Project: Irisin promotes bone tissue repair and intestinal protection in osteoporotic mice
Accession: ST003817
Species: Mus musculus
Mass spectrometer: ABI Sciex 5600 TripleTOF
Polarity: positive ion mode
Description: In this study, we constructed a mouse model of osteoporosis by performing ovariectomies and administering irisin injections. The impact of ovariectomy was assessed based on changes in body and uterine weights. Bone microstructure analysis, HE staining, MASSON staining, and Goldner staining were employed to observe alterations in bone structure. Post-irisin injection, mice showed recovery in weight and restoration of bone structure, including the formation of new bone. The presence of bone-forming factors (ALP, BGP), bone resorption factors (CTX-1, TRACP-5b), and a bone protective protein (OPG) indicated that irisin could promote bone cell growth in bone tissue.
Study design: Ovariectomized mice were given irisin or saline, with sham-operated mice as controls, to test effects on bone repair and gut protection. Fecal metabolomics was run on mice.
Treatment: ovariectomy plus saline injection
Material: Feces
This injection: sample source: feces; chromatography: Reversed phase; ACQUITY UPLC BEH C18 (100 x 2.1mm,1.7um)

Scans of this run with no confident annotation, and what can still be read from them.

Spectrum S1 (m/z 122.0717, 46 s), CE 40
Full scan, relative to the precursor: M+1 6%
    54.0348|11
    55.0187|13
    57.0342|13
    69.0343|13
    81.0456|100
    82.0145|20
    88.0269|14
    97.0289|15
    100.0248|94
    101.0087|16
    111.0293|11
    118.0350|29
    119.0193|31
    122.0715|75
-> Ion formula probably C6H8N3+. This ion alone may not settle the call. Some main peaks are unassigned, so the spectrum may be mixed.

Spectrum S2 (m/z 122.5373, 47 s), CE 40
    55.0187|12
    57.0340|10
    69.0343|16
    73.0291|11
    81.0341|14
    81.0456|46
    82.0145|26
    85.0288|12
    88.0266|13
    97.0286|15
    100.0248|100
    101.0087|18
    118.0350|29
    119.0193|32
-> Unknown. The spectrum may be mixed.

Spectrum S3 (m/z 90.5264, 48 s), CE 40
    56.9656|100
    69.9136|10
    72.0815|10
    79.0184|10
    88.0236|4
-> Unknown. The spectrum may be mixed.

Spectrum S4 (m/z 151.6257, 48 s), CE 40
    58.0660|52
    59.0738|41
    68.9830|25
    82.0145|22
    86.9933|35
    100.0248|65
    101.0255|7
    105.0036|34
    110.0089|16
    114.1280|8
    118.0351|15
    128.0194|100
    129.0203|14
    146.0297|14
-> Reads as multiply charged ion. This ion alone may not settle the call. The spectrum may be mixed.

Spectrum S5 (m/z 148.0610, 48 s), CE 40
    58.0661|5 [C3H8N+ (C2H2O4 lost)]
    60.0816|100 [C3H10N+ (C2O4 lost)]
    84.0448|4 [C4H6NO+ (CH2O2 + H2O lost)]
    89.0604|9 [C4H9O2+ (CHNO2 lost)]
-> [M+H]+ of C5H9NO4, probably glutamic acid, NC(CCC(=O)O)C(=O)O. Likely class: Carboxylic acids and derivatives. The spectrum may be mixed.
Structure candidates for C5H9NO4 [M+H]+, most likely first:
  glutamic acid, NC(CCC(=O)O)C(=O)O (0.88)
  none of these (0.12)

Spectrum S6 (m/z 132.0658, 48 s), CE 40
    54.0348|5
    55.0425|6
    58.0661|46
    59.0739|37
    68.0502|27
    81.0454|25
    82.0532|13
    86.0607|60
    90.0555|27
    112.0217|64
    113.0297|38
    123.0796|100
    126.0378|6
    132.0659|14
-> Ion formula probably C5H10NO3+. The spectrum may be mixed.

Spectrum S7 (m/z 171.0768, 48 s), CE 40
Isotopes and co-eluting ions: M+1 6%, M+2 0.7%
    95.0608|4 [C5H7N2+ (C2H4O3 lost)]
    96.0689|48
    97.0769|5 [C5H9N2+ (C2H2O3 lost)]
    100.0763|3 [C5H10NO+ (C2HNO2 lost)]
    125.0712|45 [C6H9N2O+ (CH2O2 lost)]
    171.0762|100 [C7H11N2O3+ precursor]
-> [M+H]+ of C7H10N2O3; best candidate, uncertain: 1-methyl-5-imidazolelactic acid, Cn1cncc1CC(O)C(=O)O.
Structure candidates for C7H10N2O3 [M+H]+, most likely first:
  1-methyl-5-imidazolelactic acid, Cn1cncc1CC(O)C(=O)O (0.64)
  none of these (0.36)

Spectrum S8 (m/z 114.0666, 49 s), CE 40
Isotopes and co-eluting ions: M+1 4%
    55.0186|1 [C3H3O+ (CH5N3 lost)]
    55.0549|1
    57.0342|1 [C3H5O+ (CH3N3 lost)]
    68.0501|1
    70.0658|8
    72.0450|4 [C3H6NO+ (CH2N2 lost)]
    72.0814|3
    72.9378|1
    84.0812|1
    86.0719|12 [C3H8N3+ (CO lost)]
    96.0642|2
    98.0605|1
    104.0824|2
    114.0664|100 [C4H8N3O+ precursor]
-> The ion is C4H8N3O+.
Structure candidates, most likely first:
  Creatine, CN(CC(=O)O)C(=N)N as [M+H-H2O]+ (0.30)
  Creatinine, CN1CC(=O)NC1=N as [M+H]+ (0.05)
  none of these (0.65)

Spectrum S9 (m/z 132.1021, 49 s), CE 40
    54.0348|3 [C3H4N+ (C3H10O2 lost)]
    55.0425|5
    58.0659|58 [C3H8N+ (C3H6O2 lost)]
    59.0737|47
    68.0503|13 [C4H6N+ (C2H8O2 lost)]
    81.0456|15
    82.0533|11
    86.0605|34 [C4H8NO+ (C2H6O lost)]
    90.0556|17 [C3H8NO2+ (C3H6 lost)]
    112.0217|41
    113.0297|23
    123.0796|59
    126.0374|4
    132.1020|100 [C6H14NO2+ precursor]
-> The ion is C6H14NO2+. The spectrum may be mixed.

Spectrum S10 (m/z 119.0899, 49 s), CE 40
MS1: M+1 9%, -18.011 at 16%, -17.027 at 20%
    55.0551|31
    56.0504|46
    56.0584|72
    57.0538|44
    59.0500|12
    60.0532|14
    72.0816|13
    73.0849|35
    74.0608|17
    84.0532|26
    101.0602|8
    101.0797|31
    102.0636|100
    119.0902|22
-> The ion is C5H12NO2+. What was isolated is the M+1 isotope of that ion.

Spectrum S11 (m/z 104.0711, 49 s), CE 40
    58.0659|30 [C3H8N+ (CH2O2 lost)]
    60.0817|100 [C3H10N+ (CO2 lost)]
    87.0446|9 [C4H7O2+ (NH3 lost)]
-> C4H10NO2+; most likely C4H9NO2 as [M+H]+. No structure assigned. The spectrum may be mixed.

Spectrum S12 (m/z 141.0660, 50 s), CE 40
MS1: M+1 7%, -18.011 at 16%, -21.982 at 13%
    81.0455|71 [C4H5N2+ (C2H4O2 lost)]
    95.0609|35 [C5H7N2+ (CH2O2 lost)]
    123.0553|100 [C6H7N2O+ (H2O lost)]
    141.0657|14 [C6H9N2O2+ precursor]
-> [M+H]+ of C6H8N2O2; best candidate, uncertain: imidazole propionate, O=C(O)CCc1c[nH]cn1.
Structure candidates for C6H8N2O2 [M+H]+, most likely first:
  imidazole propionate, O=C(O)CCc1c[nH]cn1 (0.53)
  2-(1,2-dihydropyrazin-2-yl)acetic acid, O=C(O)CC1C=NC=CN1 (0.05)
  none of these (0.42)

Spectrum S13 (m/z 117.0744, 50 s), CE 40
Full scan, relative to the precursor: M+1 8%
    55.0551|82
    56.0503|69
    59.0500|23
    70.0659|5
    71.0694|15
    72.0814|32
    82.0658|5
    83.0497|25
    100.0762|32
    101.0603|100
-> Neutral losses: CH2O2 to 71.0694. Fragments with one fitting formula: 55.0551 C4H7+.

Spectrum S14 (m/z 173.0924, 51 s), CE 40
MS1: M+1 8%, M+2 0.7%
    55.0550|11 [C4H7+]
    70.0658|53 [C4H8N+]
    74.0608|10 [C3H8NO+ (C4H5NO2 lost)]
    82.0659|7 [C5H8N+ (C2H5NO3 lost)]
    101.0604|11 [C5H9O2+ (C2H4N2O lost)]
    112.0762|7 [C6H10NO+ (CH3NO2 lost)]
    114.0554|4 [C5H8NO2+ (C2H5NO lost)]
    116.0709|100 [C5H10NO2+ (C2H3NO lost)]
    127.0869|7 [C6H11N2O+ (CH2O2 lost)]
    128.0708|21 [C6H10NO2+ (CH3NO lost)]
    128.1071|6
    138.0914|4
    156.1021|24
    173.0927|18 [C7H13N2O3+ precursor]
-> Likely Glycyl-L-proline, NCC(=O)N1CCCC1C(=O)O or a close isomer (C7H12N2O3, [M+H]+). Likely class: Carboxylic acids and derivatives.
Structure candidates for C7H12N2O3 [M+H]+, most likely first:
  Glycyl-L-proline, NCC(=O)N1CCCC1C(=O)O (0.83)
  none of these (0.17)

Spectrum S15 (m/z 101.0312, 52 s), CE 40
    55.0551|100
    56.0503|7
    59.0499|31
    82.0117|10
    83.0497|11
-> Fragments with one fitting formula: 56.0503 C3H6N+, 55.0551 C4H7+. The spectrum may be mixed.

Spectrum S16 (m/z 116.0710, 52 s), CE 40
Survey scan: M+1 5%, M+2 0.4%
    70.0659|100 [C4H8N+ (CH2O2 lost)]
    116.0709|13 [C5H10NO2+ precursor]
-> The ion is C5H10NO2+. May be an in-source fragment.

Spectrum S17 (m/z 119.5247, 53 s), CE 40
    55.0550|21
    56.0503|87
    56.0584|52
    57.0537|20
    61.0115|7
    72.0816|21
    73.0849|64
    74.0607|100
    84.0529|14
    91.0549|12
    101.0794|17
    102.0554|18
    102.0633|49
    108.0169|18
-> No annotation. The spectrum may be mixed.

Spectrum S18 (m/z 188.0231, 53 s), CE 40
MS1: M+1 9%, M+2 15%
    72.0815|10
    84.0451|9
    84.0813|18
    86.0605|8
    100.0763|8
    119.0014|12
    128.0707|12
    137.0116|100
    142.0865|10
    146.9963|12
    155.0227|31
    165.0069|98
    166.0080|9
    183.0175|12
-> Fragments with one fitting formula: 84.0451 C4H6NO+.

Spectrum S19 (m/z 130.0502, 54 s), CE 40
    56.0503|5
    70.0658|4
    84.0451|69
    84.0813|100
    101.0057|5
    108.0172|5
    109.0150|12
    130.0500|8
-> The ion is C5H8NO3+. The spectrum may be mixed.

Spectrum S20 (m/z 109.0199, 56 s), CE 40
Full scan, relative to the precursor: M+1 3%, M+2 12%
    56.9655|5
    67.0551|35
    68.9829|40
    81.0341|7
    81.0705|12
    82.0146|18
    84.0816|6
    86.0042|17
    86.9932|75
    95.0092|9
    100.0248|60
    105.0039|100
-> Not annotated.

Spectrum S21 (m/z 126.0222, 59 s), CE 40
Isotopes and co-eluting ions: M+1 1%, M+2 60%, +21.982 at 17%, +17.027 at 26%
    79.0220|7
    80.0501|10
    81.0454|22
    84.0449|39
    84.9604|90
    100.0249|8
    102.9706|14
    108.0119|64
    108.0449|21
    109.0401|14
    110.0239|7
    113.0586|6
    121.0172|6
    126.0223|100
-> The ion is C2H8NO3S+.

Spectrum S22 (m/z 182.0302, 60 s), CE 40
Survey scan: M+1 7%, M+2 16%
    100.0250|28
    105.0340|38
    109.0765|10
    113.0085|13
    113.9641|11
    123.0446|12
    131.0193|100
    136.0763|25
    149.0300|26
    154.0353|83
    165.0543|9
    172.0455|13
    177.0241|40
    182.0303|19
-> Neutral losses: CO to 154.0353.

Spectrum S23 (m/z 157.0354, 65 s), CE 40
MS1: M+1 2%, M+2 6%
    55.0550|5 [C4H7+]
    63.9986|7
    69.0706|4
    79.0219|100 [C2H7OS+ (C2H6OS lost)]
    83.0497|7
    111.0557|11
    112.0760|7
    116.0058|5
-> [2M+H]+ of C2H6OS, probably Dimethyl sulfoxide, C[S+](C)[O-]. This ion alone may not settle the call.

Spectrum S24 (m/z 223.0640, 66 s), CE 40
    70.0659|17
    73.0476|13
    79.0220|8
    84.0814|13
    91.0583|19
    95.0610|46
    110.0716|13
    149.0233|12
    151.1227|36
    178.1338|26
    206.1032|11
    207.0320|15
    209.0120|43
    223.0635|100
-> Fragments with one fitting formula: 110.0716 C5H8N3+, 95.0610 C5H7N2+, 84.0814 C5H10N+, 70.0659 C4H8N+. Commonly read as 110.0716 (histidine immonium), 84.0814 (lysine or pipecolate immonium), 70.0659 (proline immonium), though other structures fit.

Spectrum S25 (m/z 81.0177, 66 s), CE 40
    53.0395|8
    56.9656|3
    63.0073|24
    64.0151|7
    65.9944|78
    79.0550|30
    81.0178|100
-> Neutral losses: H2O to 63.0073. The spectrum may be mixed.

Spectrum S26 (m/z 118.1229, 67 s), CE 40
    55.0551|35 [C4H7+ (C2H9NO lost)]
    56.0504|19 [C3H6N+ (C3H10O lost)]
    59.0500|11 [C3H7O+ (C3H9N lost)]
    72.0816|100 [C4H10N+ (C2H6O lost)]
    83.0497|6
    100.0762|8
    101.0604|26
    118.1229|7 [C6H16NO+ precursor]
-> Ion formula probably C6H16NO+. The call may need more than this one scan. The spectrum may be mixed.
Structure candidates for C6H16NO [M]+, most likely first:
  2-methylcholine, CC(O)C[N+](C)(C)C (0.21)
  none of these (0.79)

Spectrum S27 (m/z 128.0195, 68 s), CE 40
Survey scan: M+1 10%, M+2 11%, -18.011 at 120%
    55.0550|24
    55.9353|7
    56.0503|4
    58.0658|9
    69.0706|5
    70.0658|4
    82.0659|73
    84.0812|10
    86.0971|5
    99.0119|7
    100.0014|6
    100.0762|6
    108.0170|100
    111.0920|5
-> Unknown.

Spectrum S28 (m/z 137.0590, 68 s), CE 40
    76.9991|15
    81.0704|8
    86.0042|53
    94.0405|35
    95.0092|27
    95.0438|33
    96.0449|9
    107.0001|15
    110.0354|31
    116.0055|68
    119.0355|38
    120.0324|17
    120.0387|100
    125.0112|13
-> Fragments with one fitting formula: 81.0704 C6H9+. The spectrum may be mixed.

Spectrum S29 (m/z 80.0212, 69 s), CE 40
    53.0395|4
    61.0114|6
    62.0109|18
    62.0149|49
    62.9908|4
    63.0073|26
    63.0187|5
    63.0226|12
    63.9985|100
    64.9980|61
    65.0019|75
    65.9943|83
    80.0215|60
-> No confident match or formula. The spectrum may be mixed.
